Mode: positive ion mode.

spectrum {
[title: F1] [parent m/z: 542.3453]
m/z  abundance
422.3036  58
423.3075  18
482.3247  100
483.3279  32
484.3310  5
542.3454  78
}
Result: C30H49NNaO6+; most likely C30H49NO6 as [M+Na]+. No structure assigned. Retention 7.8 min.
Annotated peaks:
542.3454: precursor
482.3247: C28H45NNaO4+
422.3036: C26H41NNaO2+
Structure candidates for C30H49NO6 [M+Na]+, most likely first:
CCOC(=O)NCCC(C)C1CCC2C3C(OC(C)=O)CC4CC(OC(C)=O)CCC4(C)C3CCC12C, p=6%
COC(=O)C1(OC(C)=O)CC2(C)C(CCC3C2CCC2(C)C(NCCC(C)C)CCC32)CC1OC(C)=O, p=6%
CCCCCC(CCC)CC(CC(OC(C)=O)C1(Cc2ccc(O)c(OC)c2)CCNCC1)OC(C)=O, p=5%
COC(=O)C1CCC2C3CCC4CC(OC(C)=O)C(OC(C)=O)CC4(C)C3C(NCCC(C)C)CC12C, p=4%
something else, p=79%

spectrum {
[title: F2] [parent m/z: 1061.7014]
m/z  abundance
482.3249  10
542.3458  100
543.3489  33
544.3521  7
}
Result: Best ion formula, uncertain: C60H98N2NaO12+. Another ion of the same compound would help confirm this. Much of the strong signal is not assigned to this ion. Retention 7.8 min.

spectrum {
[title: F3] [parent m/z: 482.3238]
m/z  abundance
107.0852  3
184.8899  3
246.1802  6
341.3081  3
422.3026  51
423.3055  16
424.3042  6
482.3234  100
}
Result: Losses from the precursor: C2H4O2 to 422.3026. Fragments with one fitting formula: 107.0852 C8H11+. Retention 7.9 min.

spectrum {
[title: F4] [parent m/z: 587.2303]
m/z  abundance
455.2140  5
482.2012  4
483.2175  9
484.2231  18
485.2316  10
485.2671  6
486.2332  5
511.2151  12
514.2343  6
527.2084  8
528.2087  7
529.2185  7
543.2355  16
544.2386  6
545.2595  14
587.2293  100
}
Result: Best ion formula, uncertain: C35H31N4O5+. Another ion of the same compound would help confirm this. Retention 7.9 min.

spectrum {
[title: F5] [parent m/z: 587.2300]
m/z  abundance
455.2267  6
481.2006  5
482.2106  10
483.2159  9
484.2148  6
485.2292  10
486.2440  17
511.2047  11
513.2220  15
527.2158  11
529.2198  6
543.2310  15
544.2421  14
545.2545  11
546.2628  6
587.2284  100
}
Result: Best ion formula, uncertain: C35H31N4O5+. Another ion of the same compound would help confirm this. Retention 8.0 min.

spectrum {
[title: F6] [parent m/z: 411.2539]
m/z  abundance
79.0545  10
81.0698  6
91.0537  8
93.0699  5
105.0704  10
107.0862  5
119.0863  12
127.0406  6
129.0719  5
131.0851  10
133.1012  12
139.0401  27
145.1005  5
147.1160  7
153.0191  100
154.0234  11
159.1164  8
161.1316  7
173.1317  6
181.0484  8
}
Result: Tentatively CCC=CCC=CCC=CCC=CCC=CCCCC(=O)c1c(O)cc(O)cc1O or a related isomer (C26H34O4, [M+H]+). Retention 8.1 min.
Annotated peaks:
159.1164: C12H15+
153.0191: C7H5O4+
145.1005: C11H13+
139.0401: C7H7O3+
133.1012: C10H13+
131.0851: C10H11+
119.0863: C9H11+
107.0862: C8H11+
105.0704: C8H9+
93.0699: C7H9+
91.0537: C7H7+
81.0698: C6H9+
79.0545: C6H7+
Structure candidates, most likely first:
CCC=CCC=CCC=CCC=CCC=CCCCC(=O)c1c(O)cc(O)cc1O as [M+H]+, p=31%
CCCC(O)CC=CCC=CCC=CCC=CCCCC(=O)c1c(O)cc(O)cc1O as [M+H-H2O]+, p=3%
something else, p=66%

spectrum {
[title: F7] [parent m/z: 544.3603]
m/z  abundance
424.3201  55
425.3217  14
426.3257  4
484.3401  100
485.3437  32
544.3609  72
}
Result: C30H51NNaO6+; most likely C30H51NO6 as [M+Na]+. No structure assigned. Class: Steroids and steroid derivatives. Retention 8.1 min.
Annotated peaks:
544.3609: precursor
484.3401: C28H47NNaO4+

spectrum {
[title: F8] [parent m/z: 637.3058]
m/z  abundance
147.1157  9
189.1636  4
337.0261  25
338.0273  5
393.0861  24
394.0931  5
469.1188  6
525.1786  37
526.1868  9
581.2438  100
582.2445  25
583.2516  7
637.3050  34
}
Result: Best ion formula, uncertain: C33H51O8P2+. Retention 8.5 min.
Annotated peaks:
637.3050: precursor
581.2438: C29H43O8P2+
525.1786: C25H35O8P2+
469.1188: C21H27O8P2+
393.0861: C15H23O8P2+
337.0261: C18H10O5P+
189.1636: C14H21+
Structure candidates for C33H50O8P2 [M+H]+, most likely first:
CC(C)(C)c1ccc(OP2(=O)OCC3(CO2)COP(=O)(Oc2ccc(C(C)(C)C)cc2C(C)(C)C)OC3)c(C(C)(C)C)c1, p=47%
something else, p=53%

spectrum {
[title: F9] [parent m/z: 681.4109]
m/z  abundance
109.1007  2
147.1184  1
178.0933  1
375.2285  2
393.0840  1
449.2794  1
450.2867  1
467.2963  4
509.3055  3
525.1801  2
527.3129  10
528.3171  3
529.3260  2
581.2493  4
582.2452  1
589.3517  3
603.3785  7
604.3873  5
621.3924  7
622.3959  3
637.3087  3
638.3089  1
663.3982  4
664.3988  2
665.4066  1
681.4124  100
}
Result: The ion is C42H58NaO6+. This scan alone may not settle the call. Retention 8.6 min.

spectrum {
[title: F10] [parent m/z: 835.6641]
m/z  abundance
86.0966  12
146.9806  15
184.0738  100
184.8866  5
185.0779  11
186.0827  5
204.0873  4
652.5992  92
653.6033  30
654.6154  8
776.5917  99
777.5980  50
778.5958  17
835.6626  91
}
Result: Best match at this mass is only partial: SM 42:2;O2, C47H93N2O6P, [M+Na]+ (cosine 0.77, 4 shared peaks). Losses from the precursor: C3H9N to 776.5917. Fragments with one fitting formula: 86.0966 C5H12N+. Retention 8.8 min.

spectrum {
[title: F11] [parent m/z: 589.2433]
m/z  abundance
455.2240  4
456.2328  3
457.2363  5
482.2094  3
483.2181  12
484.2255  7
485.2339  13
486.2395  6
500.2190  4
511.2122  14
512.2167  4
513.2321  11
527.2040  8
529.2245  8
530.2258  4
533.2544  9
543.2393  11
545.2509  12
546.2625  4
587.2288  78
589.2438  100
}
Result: Best ion formula, uncertain: C35H33N4O5+. Retention 8.8 min.

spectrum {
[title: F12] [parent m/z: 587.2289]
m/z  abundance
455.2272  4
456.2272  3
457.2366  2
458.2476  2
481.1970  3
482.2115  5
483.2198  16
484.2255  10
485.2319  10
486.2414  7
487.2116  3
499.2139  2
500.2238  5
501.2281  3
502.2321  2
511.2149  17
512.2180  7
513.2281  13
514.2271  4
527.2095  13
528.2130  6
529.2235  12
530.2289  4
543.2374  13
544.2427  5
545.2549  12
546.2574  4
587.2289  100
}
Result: Ranked ion formulas (unconfirmed): C35H31N4O5+ 0.09. Losses from the precursor: CO2 to 543.2374, C2H4O2 to 527.2095, C2H2O3 to 513.2281, C3H2O3 to 501.2281. Retention 8.9 min.

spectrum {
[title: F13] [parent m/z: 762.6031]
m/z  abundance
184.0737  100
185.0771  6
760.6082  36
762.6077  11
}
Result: C42H85NO8P+; most likely C42H84NO8P as [M+H]+. No structure assigned. Class: Glycerophospholipids. Retention 9.4 min.
Annotated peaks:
762.6077: precursor
184.0737: C5H15NO4P+

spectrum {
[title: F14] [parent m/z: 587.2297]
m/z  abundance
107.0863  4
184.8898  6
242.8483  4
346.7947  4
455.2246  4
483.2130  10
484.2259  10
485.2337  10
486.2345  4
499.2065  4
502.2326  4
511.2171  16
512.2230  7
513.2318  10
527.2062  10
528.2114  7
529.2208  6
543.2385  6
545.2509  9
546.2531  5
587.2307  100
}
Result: Losses from the precursor: CO2 to 543.2385. Fragments with one fitting formula: 107.0863 C8H11+. Retention 9.5 min.

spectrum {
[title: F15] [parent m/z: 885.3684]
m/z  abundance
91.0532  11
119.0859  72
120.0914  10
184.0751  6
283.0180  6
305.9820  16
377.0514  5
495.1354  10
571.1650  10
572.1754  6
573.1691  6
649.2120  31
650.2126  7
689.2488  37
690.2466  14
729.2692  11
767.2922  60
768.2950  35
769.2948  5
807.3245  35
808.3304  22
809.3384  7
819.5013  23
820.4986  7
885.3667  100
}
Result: Losses from the precursor: C6H6 to 807.3245. Fragments with one fitting formula: 119.0859 C9H11+. Retention 9.6 min.

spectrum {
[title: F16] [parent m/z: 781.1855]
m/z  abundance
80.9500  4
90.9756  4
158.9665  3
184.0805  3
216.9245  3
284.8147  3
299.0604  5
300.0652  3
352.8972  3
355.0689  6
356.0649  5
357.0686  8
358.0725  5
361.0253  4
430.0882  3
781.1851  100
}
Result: Likely siloxane background ion. This scan alone may not settle the call. Retention 10.4 min.

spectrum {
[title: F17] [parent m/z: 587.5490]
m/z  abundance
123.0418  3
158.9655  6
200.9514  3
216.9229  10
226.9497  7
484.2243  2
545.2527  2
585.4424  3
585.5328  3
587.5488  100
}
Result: Likely inorganic or metal-containing ion. Retention 10.8 min.

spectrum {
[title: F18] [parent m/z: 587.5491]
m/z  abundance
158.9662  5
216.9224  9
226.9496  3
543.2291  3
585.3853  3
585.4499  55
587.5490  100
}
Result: Likely inorganic or metal-containing ion. Retention 11.2 min.

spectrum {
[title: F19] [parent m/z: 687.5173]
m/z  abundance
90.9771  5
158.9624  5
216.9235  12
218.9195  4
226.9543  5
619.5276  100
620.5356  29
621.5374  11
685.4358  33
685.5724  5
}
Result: Likely inorganic or metal-containing ion. Retention 11.2 min.

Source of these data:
Source: Kyphosus
Mass spectrometer: maXis
This injection: gut section: stomach; method: polar C18, ESI positive, DDA, maXis HD; material: gut digesta; extract: 50% MeOH/H2O
Title: Fishgut Samples from Kona June 2019
Tags: fish, gut, GI tract, pyloric caecum, stomach
